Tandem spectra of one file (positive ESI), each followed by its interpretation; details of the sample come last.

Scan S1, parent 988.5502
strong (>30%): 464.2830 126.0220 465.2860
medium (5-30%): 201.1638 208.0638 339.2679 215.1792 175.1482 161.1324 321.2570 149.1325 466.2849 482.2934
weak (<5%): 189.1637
Small ions: 161.1324 C12H17+, 149.1325 C11H17+. Formula: undetermined. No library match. tR 247 s.

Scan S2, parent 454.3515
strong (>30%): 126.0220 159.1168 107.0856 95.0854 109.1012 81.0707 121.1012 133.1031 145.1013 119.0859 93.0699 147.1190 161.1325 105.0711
Ion formula C26H48NO5+; adduct and structure open. tR 248 s.

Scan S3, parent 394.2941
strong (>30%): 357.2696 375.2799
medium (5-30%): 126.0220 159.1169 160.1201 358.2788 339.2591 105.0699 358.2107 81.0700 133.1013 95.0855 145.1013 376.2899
Small ions: 159.1169 C12H15+, 145.1013 C11H13+, 133.1013 C10H13+, 105.0699 C8H9+, 95.0855 C7H11+, 81.0700 C6H9+. Formula: undetermined. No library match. tR 250 s.

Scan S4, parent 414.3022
strong (>30%): 355.2628 [C24H35O2+ loss of C2H5NO] 159.1168 [C12H15+] 230.1207 147.1169 [C11H15+] 81.0700 [C6H9+] 356.2669 145.1013 [C11H13+] 161.1324 [C12H17+] 95.0856 [C7H11+]
medium (5-30%): 133.1012 [C10H13+] 107.0856 [C8H11+] 109.1012 [C8H13+] 119.0857 [C9H11+] 105.0700 [C8H9+]
Tentatively Glycoursodeoxycholic acid, CC(CCC(=O)NCC(=O)O)C1CCC2C3C(O)CC4CC(O)CCC4(C)C3CCC12C or a related isomer (C26H43NO5, [M+H-2H2O]+). tR 250 s.
Candidates, with the chance of each: 20% Glycoursodeoxycholic acid, CC(CCC(=O)NCC(=O)O)C1CCC2C3C(O)CC4CC(O)CCC4(C)C3CCC12C as [M+H-2H2O]+ | 8% Glycohyodeoxycholic acid, CC(CCC(=O)NCC(=O)O)C1CCC2C3CC(O)C4CC(O)CCC4(C)C3CCC12C as [M+H-2H2O]+ | 7% CC(CCC(=O)O)C1CCC2C3C(O)CC4CC(OC(=O)CN)CCC4(C)C3CCC12C as [M+H-2H2O]+ | 4% CC(CCC(=O)NCC(=O)O)C1CCC2C3CC=C4CC(O)CCC4(C)C3CCC12C as [M+H-H2O]+ | 61% none of these

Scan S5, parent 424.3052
strong (>30%): 353.2474 [C24H33O2+ loss of H9NO3] 371.2581 [C24H35O3+ loss of 2 H2O + NH3] 354.2507 372.2615 389.2690 [C24H37O4+ loss of H2O + NH3]
medium (5-30%): 335.2365 [C24H31O+ loss of H11NO4] 355.2625 159.1167 [C12H15+] 373.2716 390.2716 157.1011 [C12H13+] 145.1014 [C11H13+] 407.2796 [C24H39O5+ loss of NH3] 95.0855 [C7H11+]
[M+NH4]+ of C24H38O5; probably 3-Dehydrocholic acid, CC(CCC(=O)O)C1CCC2C3C(O)CC4CC(=O)CCC4(C)C3CC(O)C12C or a near isomer. tR 254 s.
Candidates for C24H38O5 [M+NH4]+, with the chance of each: 38% 3-Dehydrocholic acid, CC(CCC(=O)O)C1CCC2C3C(O)CC4CC(=O)CCC4(C)C3CC(O)C12C | 62% none of these

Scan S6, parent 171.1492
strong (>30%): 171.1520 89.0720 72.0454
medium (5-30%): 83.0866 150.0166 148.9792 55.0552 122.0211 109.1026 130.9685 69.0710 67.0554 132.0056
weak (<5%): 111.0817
Small ions: 89.0720 C3H9N2O+, 83.0866 C6H11+, 72.0454 C3H6NO+, 55.0552 C4H7+. Formula candidates: C9H19N2O+ 0.33. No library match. tR 254 s.

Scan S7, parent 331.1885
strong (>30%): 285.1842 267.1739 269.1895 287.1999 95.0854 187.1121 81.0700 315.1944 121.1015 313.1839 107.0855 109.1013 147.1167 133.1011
Losses from the precursor: CO2 to 287.1999, CH2O2 to 285.1842, CH2O2 + H2O to 267.1739. Formula candidates: C20H27O4+ 0.55. Under C20H27O4+: fragment formulas: 287.1999 C19H27O2+, 285.1842 C19H25O2+, 269.1895 C19H25O+, 267.1739 C19H23O+, 187.1121 C13H15O+, 147.1167 C11H15+, 133.1011 C10H13+, 121.1015 C9H13+, 109.1013 C8H13+, 107.0855 C8H11+, 95.0854 C7H11+, 81.0700 C6H9+. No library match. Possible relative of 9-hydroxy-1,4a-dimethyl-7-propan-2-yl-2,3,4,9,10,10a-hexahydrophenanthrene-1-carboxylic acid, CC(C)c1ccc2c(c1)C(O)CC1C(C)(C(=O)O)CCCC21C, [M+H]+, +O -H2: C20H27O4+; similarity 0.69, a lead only. tR 254 s.

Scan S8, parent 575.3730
strong (>30%): 450.1548 504.3140 [C29H46NO4S+ loss of H9NO3] 522.3264 [C29H48NO5S+ loss of 2 H2O + NH3] 451.1586 126.0222 [C2H8NO3S+] 379.2997 166.0863 [C9H12NO2+]
medium (5-30%): 145.1032 153.0181 [C7H5O4+] 452.1692 330.0973 159.1168 [C12H15+] 505.3176 122.0716
Tentative composition C29H55N2O7S+. A better scan would help confirm this. tR 255 s.

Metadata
Source: Mus musculus
Mass spectrometer: Q-Exactive
Preparation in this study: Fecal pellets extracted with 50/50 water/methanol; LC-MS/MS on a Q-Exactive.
Treatment: intermittent hypoxia (IHH)
Medium: high-fat diet
Setting: In chamber
Dose: 4 weeks
Latitude and longitude as deposited: 32.84 N, 117.26 W
Genotype: LDLR knockout
Material: feces
Extract: 50/50 water/methanol
Cage: 9
Time: collection 9
Data set: Mouse Fecal Metabolites
